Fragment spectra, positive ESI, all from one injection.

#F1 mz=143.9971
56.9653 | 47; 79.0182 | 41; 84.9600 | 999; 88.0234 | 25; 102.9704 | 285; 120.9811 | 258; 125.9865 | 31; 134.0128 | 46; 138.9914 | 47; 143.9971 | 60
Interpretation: Probably not a sample metabolite as such: calcium adduct ion, CaC4H5N2Na+. Confidence 0.80. tR 288 s.

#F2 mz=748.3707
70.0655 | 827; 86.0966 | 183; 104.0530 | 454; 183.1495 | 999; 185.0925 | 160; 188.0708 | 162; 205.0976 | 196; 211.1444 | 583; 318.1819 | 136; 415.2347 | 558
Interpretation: Tentatively CSCCC(NC(=O)C(NC(=O)C(N)C(C)O)C(C)O)C(=O)N1CCCC1C(=O)NC(CC(C)C)C(=O)NC(Cc1c[nH]c2ccccc12)C(=O)O or a related isomer (C35H53N7O9S, [M+H]+). Likely class: Carboxylic acids and derivatives. Confidence 0.51. tR 220 s.
Candidates for C35H53N7O9S [M+H]+, with the chance of each: CSCCC(NC(=O)C(NC(=O)C(N)C(C)O)C(C)O)C(=O)N1CCCC1C(=O)NC(CC(C)C)C(=O)NC(Cc1c[nH]c2ccccc12)C(=O)O (0.33); something else (0.67)
Fragment ions: 318.1819: C17H24N3O3+; 211.1444: C11H19N2O2+; 205.0976: C11H13N2O2+; 185.0925: C8H13N2O3+; 183.1495: C10H19N2O+; 104.0530: C4H10NS+; 86.0966: C5H12N+; 70.0655: C4H8N+

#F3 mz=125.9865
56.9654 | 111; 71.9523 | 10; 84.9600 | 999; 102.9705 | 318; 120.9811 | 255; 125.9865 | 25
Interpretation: Probably not a sample metabolite as such: calcium adduct ion, CaC3H4NO2+. Confidence 0.65. tR 318 s.

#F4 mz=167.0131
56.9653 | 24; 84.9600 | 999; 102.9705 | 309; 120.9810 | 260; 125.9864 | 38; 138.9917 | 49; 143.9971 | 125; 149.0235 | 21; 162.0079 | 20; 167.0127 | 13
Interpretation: Likely inorganic or metal-containing ion. Confidence 0.80. tR 323 s.

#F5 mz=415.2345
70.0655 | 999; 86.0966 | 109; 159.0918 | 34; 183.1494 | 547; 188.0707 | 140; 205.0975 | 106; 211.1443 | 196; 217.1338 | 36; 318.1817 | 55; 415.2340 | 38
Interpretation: Tentatively CCC(C)C(NC(=O)C1CCCN1)C(=O)NC(Cc1c[nH]c2ccccc12)C(=O)O or a related isomer (C22H30N4O4, [M+H]+). Confidence 0.53. tR 231 s.
Candidates for C22H30N4O4 [M+H]+, with the chance of each: CC(C)CC(NC(=O)C1CCCN1)C(=O)NC(Cc1c[nH]c2ccccc12)C(=O)O (0.23); CCC(C)C(NC(=O)C1CCCN1)C(=O)NC(Cc1c[nH]c2ccccc12)C(=O)O (0.10); something else (0.67)
Fragment ions: 415.2340: C22H31N4O4+ precursor; 318.1817: C17H24N3O3+ (C5H7NO lost); 211.1443: C11H19N2O2+; 205.0975: C11H13N2O2+; 188.0707: C11H10NO2+; 183.1494: C10H19N2O+; 86.0966: C5H12N+; 70.0655: C4H8N+

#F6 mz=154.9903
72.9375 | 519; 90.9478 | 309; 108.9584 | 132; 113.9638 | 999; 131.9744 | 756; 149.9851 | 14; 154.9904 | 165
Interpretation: Likely inorganic or metal-containing ion. Confidence 0.80. tR 461 s.

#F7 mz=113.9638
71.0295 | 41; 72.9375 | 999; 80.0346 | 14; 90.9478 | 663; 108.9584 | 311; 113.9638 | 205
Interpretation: Probably not a sample metabolite as such: iron adduct ion, FeC2H4NO+. Confidence 0.97. tR 232 s.

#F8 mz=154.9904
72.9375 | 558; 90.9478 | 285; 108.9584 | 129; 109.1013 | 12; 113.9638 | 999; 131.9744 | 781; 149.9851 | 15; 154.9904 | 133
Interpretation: Likely inorganic or metal-containing ion. Confidence 0.80. tR 230 s.

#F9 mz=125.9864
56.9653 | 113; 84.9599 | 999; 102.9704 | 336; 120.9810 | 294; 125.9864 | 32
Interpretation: Probably not a sample metabolite as such: calcium adduct ion, CaC3H4NO2+. Confidence 0.65. tR 408 s.

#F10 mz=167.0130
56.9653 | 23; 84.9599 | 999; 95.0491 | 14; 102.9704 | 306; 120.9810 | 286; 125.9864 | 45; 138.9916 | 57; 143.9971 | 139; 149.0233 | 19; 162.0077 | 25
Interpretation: Likely inorganic or metal-containing ion. Confidence 0.80. tR 424 s.

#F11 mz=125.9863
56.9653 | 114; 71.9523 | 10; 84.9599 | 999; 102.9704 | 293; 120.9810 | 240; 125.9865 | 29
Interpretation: Probably not a sample metabolite as such: calcium adduct ion, CaC3H4NO2+. Confidence 0.65. tR 453 s.

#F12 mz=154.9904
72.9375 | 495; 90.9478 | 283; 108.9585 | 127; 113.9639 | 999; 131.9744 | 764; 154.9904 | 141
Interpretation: Likely inorganic or metal-containing ion. Confidence 0.80. tR 418 s.

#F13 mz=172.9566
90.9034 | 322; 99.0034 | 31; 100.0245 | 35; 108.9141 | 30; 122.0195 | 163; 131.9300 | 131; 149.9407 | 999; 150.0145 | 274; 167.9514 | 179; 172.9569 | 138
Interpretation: Likely inorganic or metal-containing ion. Confidence 0.80. tR 415 s.

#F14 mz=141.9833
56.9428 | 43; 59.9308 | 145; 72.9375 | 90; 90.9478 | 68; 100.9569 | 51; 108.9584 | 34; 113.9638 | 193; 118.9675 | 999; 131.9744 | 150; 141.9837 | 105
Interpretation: Likely inorganic or metal-containing ion. Confidence 0.80. tR 432 s.

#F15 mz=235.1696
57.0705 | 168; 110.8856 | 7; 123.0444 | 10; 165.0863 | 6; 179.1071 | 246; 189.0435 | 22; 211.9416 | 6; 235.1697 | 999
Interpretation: Likely 3,5-Ditert-butyl-4-hydroxybenzaldehyde, CC(C)(C)c1cc(C=O)cc(C(C)(C)C)c1O (C15H22O2, [M+H]+). Confidence 0.88. tR 376 s.
Candidates for C15H22O2 [M+H]+, with the chance of each: 3,5-Ditert-butyl-4-hydroxybenzaldehyde, CC(C)(C)c1cc(C=O)cc(C(C)(C)C)c1O (0.88); 3,5-Di-tert-butylsalicylaldehyde, CC(C)(C)c1cc(C=O)c(O)c(C(C)(C)C)c1 (0.06); something else (0.06)
Fragment ions: 235.1697: C15H23O2+ precursor; 179.1071: C11H15O2+ (C4H8 lost); 123.0444: C7H7O2+; 57.0705: C4H9+

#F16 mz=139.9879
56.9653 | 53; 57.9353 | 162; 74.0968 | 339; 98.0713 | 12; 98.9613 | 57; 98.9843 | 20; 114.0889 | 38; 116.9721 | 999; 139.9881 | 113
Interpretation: Likely inorganic or metal-containing ion. Confidence 0.80. tR 461 s.

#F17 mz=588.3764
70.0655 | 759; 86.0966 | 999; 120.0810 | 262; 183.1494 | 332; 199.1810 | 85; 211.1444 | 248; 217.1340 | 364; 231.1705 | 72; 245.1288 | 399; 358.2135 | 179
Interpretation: Tentatively CCC(C)C(NC(=O)C1CCCN1C(=O)C(N)Cc1ccccc1)C(=O)NC(CC(C)C)C(=O)NC(C(=O)O)C(C)C or a related isomer (C31H49N5O6, [M+H]+). Likely class: Polypeptides. Confidence 0.53. tR 228 s.
Candidates for C31H49N5O6 [M+H]+, with the chance of each: CCC(C)C(NC(=O)C(NC(=O)C1CCCN1C(=O)C(N)Cc1ccccc1)C(C)CC)C(=O)NC(C(=O)O)C(C)C (0.30); CCC(C)C(NC(=O)C1CCCN1C(=O)C(N)Cc1ccccc1)C(=O)NC(CC(C)C)C(=O)NC(C(=O)O)C(C)C (0.08); something else (0.62)
Fragment ions: 358.2135: C20H28N3O3+; 245.1288: C14H17N2O2+; 231.1705: C11H23N2O3+; 217.1340: C13H17N2O+; 211.1444: C11H19N2O2+; 199.1810: C11H23N2O+; 183.1494: C10H19N2O+; 120.0810: C8H10N+; 86.0966: C5H12N+; 70.0655: C4H8N+

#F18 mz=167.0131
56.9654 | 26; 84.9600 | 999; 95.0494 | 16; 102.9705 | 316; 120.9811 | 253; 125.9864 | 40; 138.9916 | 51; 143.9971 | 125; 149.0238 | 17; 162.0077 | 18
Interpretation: Likely inorganic or metal-containing ion. Confidence 0.80. tR 363 s.

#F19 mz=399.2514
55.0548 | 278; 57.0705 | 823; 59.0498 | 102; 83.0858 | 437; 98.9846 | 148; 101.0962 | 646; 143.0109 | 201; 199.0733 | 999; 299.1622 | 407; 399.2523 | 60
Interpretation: Likely Tri(butoxyethyl)phosphate, CCCCOCCOP(=O)(OCCOCCCC)OCCOCCCC (C18H39O7P, [M+H]+). Likely class: Organic phosphoric acids and derivatives. Confidence 0.73. tR 390 s.
Candidates for C18H39O7P [M+H]+, with the chance of each: Tri(butoxyethyl)phosphate, CCCCOCCOP(=O)(OCCOCCCC)OCCOCCCC (0.73); something else (0.27)
Fragment ions: 399.2523: C18H40O7P+ precursor; 299.1622: C12H28O6P+; 199.0733: C6H16O5P+; 143.0109: C2H8O5P+; 101.0962: C6H13O+; 98.9846: H4O4P+; 83.0858: C6H11+; 59.0498: C3H7O+; 57.0705: C4H9+; 55.0548: C4H7+

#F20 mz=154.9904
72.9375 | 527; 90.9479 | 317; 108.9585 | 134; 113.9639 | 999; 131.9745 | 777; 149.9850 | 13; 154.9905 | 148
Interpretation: Likely inorganic or metal-containing ion. Confidence 0.80. tR 377 s.

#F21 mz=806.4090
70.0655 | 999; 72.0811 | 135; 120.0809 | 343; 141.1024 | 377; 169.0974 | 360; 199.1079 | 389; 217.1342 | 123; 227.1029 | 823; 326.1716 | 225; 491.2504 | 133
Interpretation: Tentatively CC(N)C(=O)N1CCCC1C(=O)NC(Cc1ccccc1)C(=O)N1CCCC1C(=O)NC(CCC(=O)O)C(=O)NC(C(=O)NC(Cc1ccccc1)C(=O)O)C(C)C or a related isomer (C41H55N7O10, [M+H]+). Likely class: Carboxylic acids and derivatives. Confidence 0.69. tR 224 s.
Candidates for C41H55N7O10 [M+H]+, with the chance of each: CC(N)C(=O)N1CCCC1C(=O)NC(Cc1ccccc1)C(=O)N1CCCC1C(=O)NC(CCC(=O)O)C(=O)NC(C(=O)NC(Cc1ccccc1)C(=O)O)C(C)C (0.69); something else (0.31)
Fragment ions: 491.2504: C24H35N4O7+; 326.1716: C15H24N3O5+; 227.1029: C10H15N2O4+; 217.1342: C13H17N2O+; 199.1079: C9H15N2O3+; 169.0974: C8H13N2O2+; 141.1024: C7H13N2O+; 120.0809: C8H10N+; 72.0811: C4H10N+; 70.0655: C4H8N+

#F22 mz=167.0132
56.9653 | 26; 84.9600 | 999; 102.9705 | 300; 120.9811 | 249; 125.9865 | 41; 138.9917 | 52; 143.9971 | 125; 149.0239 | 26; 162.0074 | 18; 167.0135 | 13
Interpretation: Likely inorganic or metal-containing ion. Confidence 0.80. tR 282 s.

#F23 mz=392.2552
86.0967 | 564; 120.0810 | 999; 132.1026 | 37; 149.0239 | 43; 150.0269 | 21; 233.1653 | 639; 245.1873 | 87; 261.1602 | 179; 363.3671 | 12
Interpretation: Tentatively Phe-Leu-Ile, CCC(C)C(NC(=O)C(CC(C)C)NC(=O)C(N)Cc1ccccc1)C(=O)O or a related isomer (C21H33N3O4, [M+H]+). Likely class: Polypeptides. Confidence 0.52. tR 260 s.
Fragment ions: 261.1602: C15H21N2O2+; 245.1873: C12H25N2O3+; 233.1653: C14H21N2O+; 149.0239: C8H5O3+; 120.0810: C8H10N+; 86.0967: C5H12N+

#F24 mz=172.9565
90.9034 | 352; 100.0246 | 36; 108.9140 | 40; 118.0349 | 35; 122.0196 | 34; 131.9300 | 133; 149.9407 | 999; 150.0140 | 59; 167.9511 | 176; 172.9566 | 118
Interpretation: Likely inorganic or metal-containing ion. Confidence 0.80. tR 456 s.

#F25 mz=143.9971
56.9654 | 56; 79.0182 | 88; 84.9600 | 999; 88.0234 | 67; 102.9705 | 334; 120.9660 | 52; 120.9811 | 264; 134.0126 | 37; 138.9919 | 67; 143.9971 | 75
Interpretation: Probably not a sample metabolite as such: calcium adduct ion, CaC3H6NO3+. Confidence 0.58. tR 328 s.

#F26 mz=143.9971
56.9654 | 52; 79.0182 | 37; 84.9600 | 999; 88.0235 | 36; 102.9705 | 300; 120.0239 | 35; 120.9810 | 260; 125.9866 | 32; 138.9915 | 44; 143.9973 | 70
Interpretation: Likely inorganic or metal-containing ion. Confidence 0.80. tR 266 s.

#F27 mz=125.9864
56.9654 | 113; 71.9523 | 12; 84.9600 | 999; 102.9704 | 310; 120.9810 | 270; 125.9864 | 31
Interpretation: Probably not a sample metabolite as such: calcium adduct ion, CaC3H4NO2+. Confidence 0.65. tR 296 s.

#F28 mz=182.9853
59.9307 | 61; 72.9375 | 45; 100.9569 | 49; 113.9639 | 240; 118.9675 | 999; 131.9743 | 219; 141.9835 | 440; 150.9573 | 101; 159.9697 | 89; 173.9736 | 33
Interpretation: Likely inorganic or metal-containing ion. Confidence 0.80. tR 452 s.

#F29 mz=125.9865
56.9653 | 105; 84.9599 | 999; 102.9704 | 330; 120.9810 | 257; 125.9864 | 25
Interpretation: Probably not a sample metabolite as such: calcium adduct ion, CaC3H4NO2+. Confidence 0.65. tR 238 s.

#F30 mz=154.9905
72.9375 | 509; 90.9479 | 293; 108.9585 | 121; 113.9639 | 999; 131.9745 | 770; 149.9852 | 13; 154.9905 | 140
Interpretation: Likely inorganic or metal-containing ion. Confidence 0.80. tR 334 s.

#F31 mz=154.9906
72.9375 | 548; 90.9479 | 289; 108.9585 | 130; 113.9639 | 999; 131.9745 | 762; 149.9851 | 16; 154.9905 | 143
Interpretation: Likely inorganic or metal-containing ion. Confidence 0.80. tR 272 s.

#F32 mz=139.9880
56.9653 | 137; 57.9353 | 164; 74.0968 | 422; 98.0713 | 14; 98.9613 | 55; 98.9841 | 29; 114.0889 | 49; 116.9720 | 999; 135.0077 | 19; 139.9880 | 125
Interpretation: Likely inorganic or metal-containing ion. Confidence 0.80. tR 440 s.

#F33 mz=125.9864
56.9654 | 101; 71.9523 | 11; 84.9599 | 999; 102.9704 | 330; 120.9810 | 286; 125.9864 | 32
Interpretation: Probably not a sample metabolite as such: calcium adduct ion, CaC3H4NO2+. Confidence 0.65. tR 362 s.

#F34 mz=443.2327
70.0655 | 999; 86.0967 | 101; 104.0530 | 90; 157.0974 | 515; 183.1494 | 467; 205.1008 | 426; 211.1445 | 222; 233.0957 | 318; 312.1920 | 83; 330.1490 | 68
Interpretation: Ion formula probably C20H35N4O5S+. Confidence 0.83. tR 216 s.
Fragment ions: 330.1490: C14H24N3O4S+; 312.1920: C15H26N3O4+; 211.1445: C11H19N2O2+; 183.1494: C10H19N2O+; 157.0974: C7H13N2O2+; 104.0530: C4H10NS+; 86.0967: C5H12N+; 70.0655: C4H8N+

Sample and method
Organism listed for the study: Bacteria
Instrument: Q Exactive
Strain: JB232
Dataset: Cheese culture extracts 20190516
